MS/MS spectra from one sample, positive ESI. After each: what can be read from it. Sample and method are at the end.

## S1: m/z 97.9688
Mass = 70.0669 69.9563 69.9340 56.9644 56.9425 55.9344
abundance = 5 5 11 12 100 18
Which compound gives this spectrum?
Likely inorganic or metal-containing ion.

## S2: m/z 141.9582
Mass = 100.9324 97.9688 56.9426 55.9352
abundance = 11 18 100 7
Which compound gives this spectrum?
Likely inorganic or metal-containing ion.

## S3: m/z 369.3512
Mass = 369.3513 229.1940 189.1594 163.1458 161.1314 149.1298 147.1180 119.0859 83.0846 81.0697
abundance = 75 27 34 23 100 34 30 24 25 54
annotation = [C27H45+ precursor] [C17H25+] - - [C12H17+] - - [C9H11+] [C6H11+] [C6H9+]
Best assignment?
[M+H-H2O]+ of C27H46O; a weak lead is Cholesterol, CC(C)CCCC(C)C1CCC2C3CC=C4CC(O)CCC4(C)C3CCC12C or something close to it. Class: Steroids and steroid derivatives.
Candidates, with the chance of each: Cholesterol, CC(C)CCCC(C)C1CCC2C3CC=C4CC(O)CCC4(C)C3CCC12C as [M+H-H2O]+: 0.13 | CC(C)CCCC(C)C1CCC2C3C(CCC12C)C1(C)CCC(O)CC12CC32 as [M+H-H2O]+: 0.05 | CC(C)CCCC(C)C1CCC2C3C(CCC12C)C1(C)CCC=CC12CC32 as [M+H]+: 0.04 | CC(C)CCCC(C)C1CCC2C3C(O)CC4=CCCCC4(C)C3CCC12C as [M+H-H2O]+: 0.03 | not listed: 0.75

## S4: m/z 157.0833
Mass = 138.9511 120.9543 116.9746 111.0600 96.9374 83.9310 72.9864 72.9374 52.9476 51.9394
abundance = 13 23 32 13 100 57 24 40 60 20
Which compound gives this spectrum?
Likely inorganic or metal-containing ion.

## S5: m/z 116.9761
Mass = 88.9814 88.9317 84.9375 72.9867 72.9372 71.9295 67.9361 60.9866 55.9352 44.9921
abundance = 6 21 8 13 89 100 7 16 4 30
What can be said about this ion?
Likely inorganic or metal-containing ion.

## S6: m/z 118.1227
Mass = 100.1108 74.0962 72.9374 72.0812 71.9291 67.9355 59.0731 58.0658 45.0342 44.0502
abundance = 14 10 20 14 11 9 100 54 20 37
annotation = [C6H14N+] [C4H12N+] - [C4H10N+] - - - [C3H8N+] [C2H5O+] [C2H6N+]
What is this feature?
[M+H]+ of C6H15NO; best candidate, uncertain: N,N-Diethylethanolamine, CCN(CC)CCO. This spectrum alone may not be enough to confirm it.
Candidates for C6H15NO [M+H]+, with the chance of each: N,N-Diethylethanolamine, CCN(CC)CCO: 0.56 | not listed: 0.44

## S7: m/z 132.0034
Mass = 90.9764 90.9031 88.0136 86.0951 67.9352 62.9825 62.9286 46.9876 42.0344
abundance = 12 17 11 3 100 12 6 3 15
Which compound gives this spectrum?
Likely inorganic or metal-containing ion.

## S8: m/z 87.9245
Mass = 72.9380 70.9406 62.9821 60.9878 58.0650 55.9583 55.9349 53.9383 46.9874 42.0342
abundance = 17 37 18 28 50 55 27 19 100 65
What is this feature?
Likely inorganic or metal-containing ion.

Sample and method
Species: Homo sapiens
Acquired on: 6545 Q-TOF LC/MS
Data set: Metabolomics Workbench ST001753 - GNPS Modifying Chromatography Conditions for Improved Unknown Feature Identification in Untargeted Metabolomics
